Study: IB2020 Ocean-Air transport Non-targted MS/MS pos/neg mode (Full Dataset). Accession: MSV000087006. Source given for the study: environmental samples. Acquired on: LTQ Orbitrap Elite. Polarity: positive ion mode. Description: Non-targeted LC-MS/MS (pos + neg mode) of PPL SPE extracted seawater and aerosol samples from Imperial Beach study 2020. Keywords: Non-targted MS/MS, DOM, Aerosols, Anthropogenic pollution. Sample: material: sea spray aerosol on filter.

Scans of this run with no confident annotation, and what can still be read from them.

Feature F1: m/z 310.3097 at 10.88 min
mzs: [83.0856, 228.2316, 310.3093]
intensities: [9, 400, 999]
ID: C20H40NO+; most likely C20H39NO as [M+H]+. No structure assigned. Estimated probability 0.89.
Possible structures for C20H39NO [M+H]+ (probability): N-cyclohexyltetradecanamide, CCCCCCCCCCCCCC(=O)NC1CCCCC1 42%; CN(CCCOC1CCC(C(C)(C)C)CC1)C1CCCCC1 4%; N-hex-4-enyltetradecanamide, CC=CCCCNC(=O)CCCCCCCCCCCCC 4%; CCC(C)(C)C1CCC(OCCN(C)C2CCCCC2)CC1 3%; not listed 47%
Fragment ions: 310.3093 C20H40NO+ (precursor); 228.2316 C14H30NO+

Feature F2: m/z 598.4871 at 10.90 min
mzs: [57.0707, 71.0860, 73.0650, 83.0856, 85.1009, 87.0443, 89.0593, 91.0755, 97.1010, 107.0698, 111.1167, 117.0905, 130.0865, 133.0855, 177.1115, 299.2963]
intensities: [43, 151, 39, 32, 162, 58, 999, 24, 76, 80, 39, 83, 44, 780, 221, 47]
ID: [M+NH4]+ of C31H64O9; a weak lead is CCCCCCCCCCCCCCCOCCOCCOCCOCCOCCOCCOCCOCCO or something close to it. Estimated probability 0.67.
Possible structures for C31H64O9 [M+NH4]+ (probability): CCCCCCCCCCCCCCCOCCOCCOCCOCCOCCOCCOCCOCCO 67%; not listed 33%
Fragment ions: 117.0905 C6H13O2+; 107.0698 C4H11O3+; 97.1010 C7H13+; 87.0443 C4H7O2+; 85.1009 C6H13+; 71.0860 C5H11+; 57.0707 C4H9+

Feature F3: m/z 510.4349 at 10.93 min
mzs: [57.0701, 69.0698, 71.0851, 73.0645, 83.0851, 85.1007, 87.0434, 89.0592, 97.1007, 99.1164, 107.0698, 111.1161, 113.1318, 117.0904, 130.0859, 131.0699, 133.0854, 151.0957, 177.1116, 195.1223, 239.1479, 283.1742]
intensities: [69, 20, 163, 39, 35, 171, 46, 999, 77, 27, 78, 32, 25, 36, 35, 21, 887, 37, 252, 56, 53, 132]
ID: [M+NH4]+ of C27H56O7; a weak lead is CCCCCCCCCCCCCCCOCCOCCOCCOCCOCCOCCO or something close to it. Estimated probability 0.62.
Possible structures for C27H56O7 [M+NH4]+ (probability): CCCCCCCCCCCCCCCOCCOCCOCCOCCOCCOCCO 62%; not listed 38%
Fragment ions: 283.1742 C12H27O7+; 239.1479 C10H23O6+; 195.1223 C8H19O5+; 107.0698 C4H11O3+; 97.1007 C7H13+; 87.0434 C4H7O2+; 85.1007 C6H13+; 71.0851 C5H11+; 57.0701 C4H9+

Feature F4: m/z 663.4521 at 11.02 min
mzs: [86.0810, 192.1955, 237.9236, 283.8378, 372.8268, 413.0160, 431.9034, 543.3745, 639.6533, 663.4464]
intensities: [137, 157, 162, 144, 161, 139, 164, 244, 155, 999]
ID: Composition C42H64O4P+; not identified further. This scan alone may not settle the call.

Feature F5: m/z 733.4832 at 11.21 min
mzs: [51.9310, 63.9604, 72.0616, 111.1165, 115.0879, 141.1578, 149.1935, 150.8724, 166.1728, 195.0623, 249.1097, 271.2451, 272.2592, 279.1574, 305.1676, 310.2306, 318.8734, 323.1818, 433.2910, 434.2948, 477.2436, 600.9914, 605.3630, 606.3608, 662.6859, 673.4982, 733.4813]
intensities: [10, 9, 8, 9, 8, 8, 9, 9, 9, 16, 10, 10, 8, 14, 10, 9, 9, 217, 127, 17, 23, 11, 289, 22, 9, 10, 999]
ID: C40H70NaO10+; most likely C40H70O10 as [M+Na]+. No structure assigned. Estimated probability 0.89.
Fragment ions: 733.4813 C40H70NaO10+ (precursor); 605.3630 C32H54NaO9+; 477.2436 C24H38NaO8+; 433.2910 C24H42NaO5+; 323.1818 C16H28NaO5+; 279.1574 C16H23O4+; 195.0623 C8H12NaO4+

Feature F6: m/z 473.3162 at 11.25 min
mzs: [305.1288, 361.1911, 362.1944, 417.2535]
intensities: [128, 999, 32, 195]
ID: Tentative composition C29H46O3P+. Estimated probability 0.72.
Possible structures for C29H45O3P [M+H]+ (probability): CC(C)(C)c1ccc(OP(C)(=O)Oc2ccc(C(C)(C)C)cc2C(C)(C)C)c(C(C)(C)C)c1 30%; bis(2,4-ditert-butylphenyl) methyl phosphite, COP(Oc1ccc(C(C)(C)C)cc1C(C)(C)C)Oc1ccc(C(C)(C)C)cc1C(C)(C)C 11%; Cc1cc(C(C)(C)C)c(OP(O)Oc2ccc(C(C)(C)C)cc2C(C)(C)C)c(C(C)(C)C)c1 4%; Cc1cc(C(C)(C)C)cc(C(C)(C)C)c1OP(O)Oc1ccc(C(C)(C)C)cc1C(C)(C)C 3%; not listed 52%
Fragment ions: 417.2535 C25H38O3P+; 361.1911 C21H30O3P+; 305.1288 C17H22O3P+

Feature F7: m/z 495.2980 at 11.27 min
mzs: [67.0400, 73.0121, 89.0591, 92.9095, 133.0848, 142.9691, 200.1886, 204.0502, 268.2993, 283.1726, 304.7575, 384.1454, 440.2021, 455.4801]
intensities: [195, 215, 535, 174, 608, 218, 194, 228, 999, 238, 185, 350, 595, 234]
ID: Tentative composition C29H45NaO3P+. This ion alone may not settle the call.

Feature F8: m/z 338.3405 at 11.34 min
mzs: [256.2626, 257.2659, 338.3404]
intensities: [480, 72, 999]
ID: Likely N-cyclohexylhexadecanamide, CCCCCCCCCCCCCCCC(=O)NC1CCCCC1 or a close isomer (C22H43NO, [M+H]+). Estimated probability 0.75.
Possible structures for C22H43NO [M+H]+ (probability): N-cyclohexylhexadecanamide, CCCCCCCCCCCCCCCC(=O)NC1CCCCC1 75%; not listed 25%
Fragment ions: 338.3404 C22H44NO+ (precursor); 256.2626 C16H34NO+

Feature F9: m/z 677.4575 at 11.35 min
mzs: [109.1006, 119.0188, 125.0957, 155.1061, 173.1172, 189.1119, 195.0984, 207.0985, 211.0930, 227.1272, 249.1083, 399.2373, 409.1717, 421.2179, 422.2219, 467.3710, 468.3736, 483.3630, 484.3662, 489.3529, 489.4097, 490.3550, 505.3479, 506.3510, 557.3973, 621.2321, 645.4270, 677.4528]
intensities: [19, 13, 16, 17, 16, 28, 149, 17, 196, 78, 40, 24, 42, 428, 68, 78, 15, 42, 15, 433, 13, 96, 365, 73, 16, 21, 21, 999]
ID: Unassigned.

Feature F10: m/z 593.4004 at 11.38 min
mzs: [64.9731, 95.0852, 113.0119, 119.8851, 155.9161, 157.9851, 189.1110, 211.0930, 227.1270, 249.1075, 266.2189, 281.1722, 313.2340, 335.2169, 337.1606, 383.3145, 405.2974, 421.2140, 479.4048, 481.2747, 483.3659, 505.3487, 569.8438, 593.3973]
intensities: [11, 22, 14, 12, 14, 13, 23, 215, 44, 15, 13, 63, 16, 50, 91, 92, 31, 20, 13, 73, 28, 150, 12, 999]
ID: Tentative composition C32H58NaO8+.
Fragment ions: 593.3973 C32H58NaO8+ (precursor); 505.3487 C28H50NaO6+; 483.3659 C28H51O6+; 481.2747 C24H42NaO8+; 479.4048 C28H56NaO4+; 383.3145 C23H43O4+; 337.1606 C16H26NaO6+; 313.2340 C16H34NaO4+; 281.1722 C14H26NaO4+; 227.1270 C12H19O4+; 211.0930 C9H16NaO4+; 189.1110 C9H17O4+; 95.0852 C7H11+

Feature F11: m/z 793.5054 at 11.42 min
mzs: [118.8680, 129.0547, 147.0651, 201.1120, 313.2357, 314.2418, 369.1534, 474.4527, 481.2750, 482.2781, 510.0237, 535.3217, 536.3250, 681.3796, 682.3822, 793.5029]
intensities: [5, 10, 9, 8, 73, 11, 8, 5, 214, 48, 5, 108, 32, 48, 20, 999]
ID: Tentative composition C42H74NaO12+. Estimated probability 0.58.
Possible structures for C42H74O12 [M+Na]+ (probability): CCCCC(CC)COC(=O)CCCCC(=O)OCC(C)COC(=O)CCCCC(=O)OCC(C)COC(=O)CCCCC(=O)OCC(CC)CCCC (in silico) 11%; not listed 89%
Fragment ions: 793.5029 C42H74NaO12+ (precursor); 681.3796 C34H58NaO12+; 535.3217 C28H48NaO8+; 481.2750 C24H42NaO8+; 313.2357 C18H33O4+; 147.0651 C6H11O4+; 129.0547 C6H9O3+

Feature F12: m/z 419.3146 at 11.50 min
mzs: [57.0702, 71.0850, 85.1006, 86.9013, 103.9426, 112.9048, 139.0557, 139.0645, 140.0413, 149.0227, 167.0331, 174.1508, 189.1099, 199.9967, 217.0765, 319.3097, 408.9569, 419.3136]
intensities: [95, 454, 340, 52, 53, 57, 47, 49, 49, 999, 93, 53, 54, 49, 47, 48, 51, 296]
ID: Tentative formulas, best first: C26H43O4+ (score 0.86, explains 52%). If right, neutral C26H42O4, [M+H]+. If C26H43O4+: peaks explained: 167.0331 C8H7O4+, 149.0227 C8H5O3+, 85.1006 C6H13+, 71.0850 C5H11+, 57.0702 C4H9+. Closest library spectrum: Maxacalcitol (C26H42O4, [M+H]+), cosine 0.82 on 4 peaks; too weak to name it.

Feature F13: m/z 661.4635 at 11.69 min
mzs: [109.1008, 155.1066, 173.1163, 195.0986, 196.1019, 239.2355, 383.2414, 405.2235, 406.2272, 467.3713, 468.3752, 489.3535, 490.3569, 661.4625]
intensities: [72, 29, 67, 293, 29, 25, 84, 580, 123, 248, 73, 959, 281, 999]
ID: Tentative composition C37H66NaO8+.
Fragment ions: 661.4625 C37H66NaO8+ (precursor); 489.3535 C28H50NaO5+; 467.3713 C28H51O5+; 405.2235 C21H34NaO6+; 383.2414 C21H35O6+; 195.0986 C9H16NaO3+; 173.1163 C9H17O3+; 109.1008 C8H13+

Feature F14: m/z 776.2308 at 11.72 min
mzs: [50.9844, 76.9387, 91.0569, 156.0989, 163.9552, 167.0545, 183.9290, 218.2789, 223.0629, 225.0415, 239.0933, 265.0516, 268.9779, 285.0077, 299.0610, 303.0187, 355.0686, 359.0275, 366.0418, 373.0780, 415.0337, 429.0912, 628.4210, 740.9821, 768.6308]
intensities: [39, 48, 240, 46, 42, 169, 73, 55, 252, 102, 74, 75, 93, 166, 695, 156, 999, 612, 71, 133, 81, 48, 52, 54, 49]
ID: Reads as siloxane background ion. Estimated probability 0.95.

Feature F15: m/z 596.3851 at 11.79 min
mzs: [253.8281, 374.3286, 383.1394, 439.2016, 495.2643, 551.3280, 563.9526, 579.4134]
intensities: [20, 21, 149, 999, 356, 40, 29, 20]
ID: Tentative formulas, best first: C36H55NO4P+ (score 0.08, explains 62%).

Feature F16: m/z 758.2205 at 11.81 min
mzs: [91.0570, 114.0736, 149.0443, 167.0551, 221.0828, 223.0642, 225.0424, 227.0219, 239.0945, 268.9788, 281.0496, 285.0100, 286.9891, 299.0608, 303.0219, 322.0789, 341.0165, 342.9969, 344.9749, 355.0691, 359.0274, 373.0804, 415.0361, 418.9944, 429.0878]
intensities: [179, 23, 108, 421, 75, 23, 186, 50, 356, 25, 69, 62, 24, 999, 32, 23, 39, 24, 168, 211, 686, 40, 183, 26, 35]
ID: Reads as siloxane background ion. Estimated probability 0.95.

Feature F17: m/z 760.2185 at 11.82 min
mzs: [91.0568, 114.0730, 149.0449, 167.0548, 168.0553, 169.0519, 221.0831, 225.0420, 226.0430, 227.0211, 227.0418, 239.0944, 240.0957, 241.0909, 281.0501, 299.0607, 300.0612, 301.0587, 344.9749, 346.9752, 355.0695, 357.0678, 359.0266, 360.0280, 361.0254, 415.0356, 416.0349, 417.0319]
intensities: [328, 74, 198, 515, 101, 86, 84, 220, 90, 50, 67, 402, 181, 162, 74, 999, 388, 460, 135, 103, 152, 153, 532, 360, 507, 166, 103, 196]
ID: Reads as siloxane background ion. Estimated probability 0.95.

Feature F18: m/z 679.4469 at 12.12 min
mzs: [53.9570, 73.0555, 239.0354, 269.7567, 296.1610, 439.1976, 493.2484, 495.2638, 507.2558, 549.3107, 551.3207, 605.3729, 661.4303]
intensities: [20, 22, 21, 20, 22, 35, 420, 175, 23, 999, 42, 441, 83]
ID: Tentative formulas, best first: C42H64O5P+ (score 0.25, explains 61%).

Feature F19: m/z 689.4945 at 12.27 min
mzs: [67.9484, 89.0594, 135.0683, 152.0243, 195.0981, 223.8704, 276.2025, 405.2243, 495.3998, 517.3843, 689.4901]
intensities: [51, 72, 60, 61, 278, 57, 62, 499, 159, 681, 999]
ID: Tentative composition C39H70NaO8+.
Fragment ions: 689.4901 C39H70NaO8+ (precursor); 517.3843 C30H54NaO5+; 495.3998 C28H56NaO5+; 405.2243 C21H34NaO6+; 195.0981 C9H16NaO3+
